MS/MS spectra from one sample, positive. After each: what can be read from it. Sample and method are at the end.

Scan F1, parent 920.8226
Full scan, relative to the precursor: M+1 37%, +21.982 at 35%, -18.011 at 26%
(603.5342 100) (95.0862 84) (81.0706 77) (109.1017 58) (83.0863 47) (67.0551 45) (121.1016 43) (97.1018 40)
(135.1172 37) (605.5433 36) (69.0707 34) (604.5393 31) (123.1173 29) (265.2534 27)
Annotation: Small ions: 109.1017 C8H13+, 95.0862 C7H11+, 81.0706 C6H9+. Retention time: 17.2 min. Collision energy 27.5.

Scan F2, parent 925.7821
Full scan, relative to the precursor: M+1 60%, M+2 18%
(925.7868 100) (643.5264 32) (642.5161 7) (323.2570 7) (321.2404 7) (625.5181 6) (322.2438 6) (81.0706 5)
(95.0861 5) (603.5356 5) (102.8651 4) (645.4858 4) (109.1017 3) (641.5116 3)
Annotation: Small ions: 109.1017 C8H13+, 95.0861 C7H11+, 81.0706 C6H9+. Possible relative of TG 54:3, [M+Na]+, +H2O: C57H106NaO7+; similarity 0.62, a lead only. Retention time: 18.0 min. Collision energy 27.5.

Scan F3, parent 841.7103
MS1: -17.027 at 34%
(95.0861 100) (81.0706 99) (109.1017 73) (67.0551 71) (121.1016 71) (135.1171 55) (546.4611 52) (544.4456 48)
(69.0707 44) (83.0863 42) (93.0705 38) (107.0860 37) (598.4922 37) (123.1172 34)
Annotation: Tentative composition C53H94NO6+. Retention time: 16.6 min. Collision energy 27.5.

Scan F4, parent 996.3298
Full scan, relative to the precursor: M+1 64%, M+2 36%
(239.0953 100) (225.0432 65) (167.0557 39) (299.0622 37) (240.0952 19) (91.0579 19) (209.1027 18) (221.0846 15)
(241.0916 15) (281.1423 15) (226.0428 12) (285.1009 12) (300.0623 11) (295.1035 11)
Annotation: Reads as siloxane background ion. Retention time: 17.6 min. Collision energy 27.5.

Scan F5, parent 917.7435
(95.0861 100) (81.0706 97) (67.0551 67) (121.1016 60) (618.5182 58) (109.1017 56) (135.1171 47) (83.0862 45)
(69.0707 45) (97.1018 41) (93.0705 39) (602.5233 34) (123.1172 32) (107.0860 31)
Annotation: Small ions: 95.0861 C7H11+, 81.0706 C6H9+, 67.0551 C5H7+. The spectrum may be mixed. Retention time: 17.0 min. Collision energy 27.5.

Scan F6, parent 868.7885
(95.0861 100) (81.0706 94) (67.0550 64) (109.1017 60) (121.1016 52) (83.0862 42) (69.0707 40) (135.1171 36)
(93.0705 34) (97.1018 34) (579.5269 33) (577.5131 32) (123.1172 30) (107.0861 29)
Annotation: Small ions: 95.0861 C7H11+, 81.0706 C6H9+, 67.0550 C5H7+. The spectrum may be mixed. Retention time: 17.1 min. Collision energy 27.5.

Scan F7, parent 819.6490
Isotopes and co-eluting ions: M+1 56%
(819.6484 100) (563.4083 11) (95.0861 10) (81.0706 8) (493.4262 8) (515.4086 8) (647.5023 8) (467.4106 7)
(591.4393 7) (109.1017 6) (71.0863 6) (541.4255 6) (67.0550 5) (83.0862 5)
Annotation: Tentative composition C51H88NaO6+. Retention time: 17.1 min. Collision energy 27.5.

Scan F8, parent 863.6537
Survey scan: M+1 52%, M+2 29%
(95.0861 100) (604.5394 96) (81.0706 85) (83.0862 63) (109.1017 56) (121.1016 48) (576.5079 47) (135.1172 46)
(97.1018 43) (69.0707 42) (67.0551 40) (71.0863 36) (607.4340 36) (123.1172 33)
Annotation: Tentative composition C53H92KO6+. Retention time: 18.1 min. Collision energy 27.5.

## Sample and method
Organism: Homo sapiens
Acquired on: Thermo Q Exactive Orbitrap
This injection: material: adipose tissue; extract: hexane phase (neutral lipids); clinical group: healthy; sample source: Gluteal WAT; chromatography: Reversed phase; Thermo Accucore C18 (150 x 2.1mm,2.6um)
Project: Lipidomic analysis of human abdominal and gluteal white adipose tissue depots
